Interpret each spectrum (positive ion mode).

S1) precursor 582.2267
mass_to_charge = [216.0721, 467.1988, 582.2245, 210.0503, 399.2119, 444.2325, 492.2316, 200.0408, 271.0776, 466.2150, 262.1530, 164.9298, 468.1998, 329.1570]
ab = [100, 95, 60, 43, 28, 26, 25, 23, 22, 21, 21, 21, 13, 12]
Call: Candidate ion formulas, none certain: C30H36N3O7S+ (90% of fragment height); C26H36N3O12+ (90% of fragment height). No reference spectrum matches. Retention time: 41 s.

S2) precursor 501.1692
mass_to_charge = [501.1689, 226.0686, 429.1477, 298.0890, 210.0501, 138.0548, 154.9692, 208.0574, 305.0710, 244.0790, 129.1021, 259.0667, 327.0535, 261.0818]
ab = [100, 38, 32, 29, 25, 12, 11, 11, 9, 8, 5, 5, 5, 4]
annotation = ["precursor", "C8H13NNaO5+", "C16H26N2NaO10+", "C11H17NNaO7+", "", "C7H8NO2+", "C2N2NaO5+", "C8H11NNaO4+", "C8H17O12+", "C8H15NNaO6+", "C6H13N2O+", "C7H15O10+", "C8H16NaO12+", "C7H17O10+"]
Call: [M+Na]+ of C19H30N2O12; a weak lead is (NAG)(anNAM)-None, CC(=O)NC1C(OC2C3COC(O3)C(NC(C)=O)C2OC(C)C(=O)O)OC(CO)C(O)C1O or something close to it. (p = 0.70). Retention time: 41 s.
Candidates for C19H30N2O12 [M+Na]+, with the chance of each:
- 38% (NAG)(anNAM)-None, CC(=O)NC1C(OC2C3COC(O3)C(NC(C)=O)C2OC(C)C(=O)O)OC(CO)C(O)C1O
- 62% not listed

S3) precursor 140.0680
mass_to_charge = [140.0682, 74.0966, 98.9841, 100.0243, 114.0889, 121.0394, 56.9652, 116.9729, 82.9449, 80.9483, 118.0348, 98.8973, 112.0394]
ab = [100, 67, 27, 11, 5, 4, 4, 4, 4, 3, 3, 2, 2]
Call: Ion formula C5H11NNaO2+; adduct and structure open. May be an in-source fragment. Much of the strong signal is not assigned to this ion. Retention time: 42 s.

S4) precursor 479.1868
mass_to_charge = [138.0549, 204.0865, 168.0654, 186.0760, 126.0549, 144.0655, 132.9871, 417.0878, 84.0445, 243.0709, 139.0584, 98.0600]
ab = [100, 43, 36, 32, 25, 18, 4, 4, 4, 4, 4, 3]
annotation = ["C7H8NO2+", "C8H14NO5+", "C8H10NO3+", "C8H12NO4+", "C6H8NO2+", "C6H10NO3+", "C2HN2O5+", "", "", "", "", ""]
Call: Likely (NAG)(NAM)-None, CC(=O)NC1C(OC2C(CO)OC(O)C(NC(C)=O)C2OC(C)C(=O)O)OC(CO)C(O)C1O or a close isomer (C19H32N2O13, [M+H-H2O]+). Likely class: Organooxygen compounds. (p = 0.82). Retention time: 42 s.
Candidates, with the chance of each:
- 48% (NAG)(NAM)-None, CC(=O)NC1C(OC2C(CO)OC(O)C(NC(C)=O)C2OC(C)C(=O)O)OC(CO)C(O)C1O as [M+H-H2O]+
- 7% (NAG)(anNAM)-None, CC(=O)NC1C(OC2C3COC(O3)C(NC(C)=O)C2OC(C)C(=O)O)OC(CO)C(O)C1O as [M+H]+
- 7% beta-MurNAc-(1->4)-GlcpNAc, CC(=O)NC1C(O)OC(CO)C(OC2OC(CO)C(O)C(OC(C)C(=O)O)C2NC(C)=O)C1O as [M+H-H2O]+
- 3% CC(=O)NC1C(OC(=O)C(C)OC2C(O)C(CO)OC(O)C2NC(C)=O)OC(CO)C(O)C1O as [M+H-H2O]+
- 35% not listed

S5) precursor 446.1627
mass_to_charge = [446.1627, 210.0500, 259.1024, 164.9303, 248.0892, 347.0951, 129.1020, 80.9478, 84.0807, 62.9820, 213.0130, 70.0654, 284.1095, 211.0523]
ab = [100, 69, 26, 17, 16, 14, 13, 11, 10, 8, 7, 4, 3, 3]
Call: Fragments with one fitting formula: 129.1020 C6H13N2O+, 84.0807 C5H10N+, 70.0654 C4H8N+. Formula: undetermined. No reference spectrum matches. Retention time: 43 s.

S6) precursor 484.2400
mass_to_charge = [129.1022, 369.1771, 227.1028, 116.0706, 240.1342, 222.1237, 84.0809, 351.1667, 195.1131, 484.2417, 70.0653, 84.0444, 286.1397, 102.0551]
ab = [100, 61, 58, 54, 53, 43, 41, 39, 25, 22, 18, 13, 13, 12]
annotation = ["C6H13N2O+", "C16H25N4O6+", "C10H15N2O4+", "C5H10NO2+", "C11H18N3O3+", "C11H16N3O2+", "C5H10N+", "C16H23N4O5+", "C10H15N2O2+", "precursor", "C4H8N+", "C4H6NO+", "C12H20N3O5+", "C4H8NO2+"]
Call: C21H34N5O8+; most likely C21H33N5O8 as [M+H]+. No structure assigned. (p = 0.86). Retention time: 43 s.
Candidates, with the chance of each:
- 7% NCCCCC(NC(=O)C1CCC(=O)N1)C(=O)NC(CCC(=O)O)C(=O)N1CCCC1C(=O)O as [M+H]+ (in silico)
- 5% NCCCCC(NC(=O)C(N)CCC(=O)O)C(=O)NC(CCC(=O)O)C(=O)N1CCCC1C(=O)O as [M+H-H2O]+ (in silico)
- 88% not listed

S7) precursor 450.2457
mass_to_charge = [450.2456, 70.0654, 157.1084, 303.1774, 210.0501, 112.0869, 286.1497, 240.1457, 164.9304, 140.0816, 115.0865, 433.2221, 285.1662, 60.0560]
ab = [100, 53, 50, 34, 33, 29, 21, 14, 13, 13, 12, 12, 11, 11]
annotation = ["precursor", "C4H8N+", "C6H13N4O+", "C11H23N6O4+", "C8H8N3O4+", "C5H10N3+", "C11H20N5O4+", "C10H18N5O2+", "", "C6H10N3O+", "C5H11N2O+", "", "C11H21N6O3+", ""]
Call: [M+H]+ of C20H31N7O5; a weak lead is Arg-Gln-Phe, NC(=O)CCC(NC(=O)C(N)CCCN=C(N)N)C(=O)NC(Cc1ccccc1)C(=O)O or something close to it. Likely class: Polypeptides. (p = 0.69). Retention time: 44 s.
Candidates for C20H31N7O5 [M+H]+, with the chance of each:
- 69% Arg-Gln-Phe, NC(=O)CCC(NC(=O)C(N)CCCN=C(N)N)C(=O)NC(Cc1ccccc1)C(=O)O
- 31% not listed

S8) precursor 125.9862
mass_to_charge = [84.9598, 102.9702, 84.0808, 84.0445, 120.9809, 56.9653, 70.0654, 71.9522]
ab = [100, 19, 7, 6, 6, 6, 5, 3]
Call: Likely calcium adduct ion: CaC3H4NO2+. (p = 0.65). Retention time: 44 s.

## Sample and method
Source given for the study: food fermentation metagenome
Acquired on: Q Exactive
Preparation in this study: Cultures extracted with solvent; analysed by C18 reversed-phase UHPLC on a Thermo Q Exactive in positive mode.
Method: C18 RP-UHPLC positive, Q Exactive
Data set: cheese cultures - Jan 2018
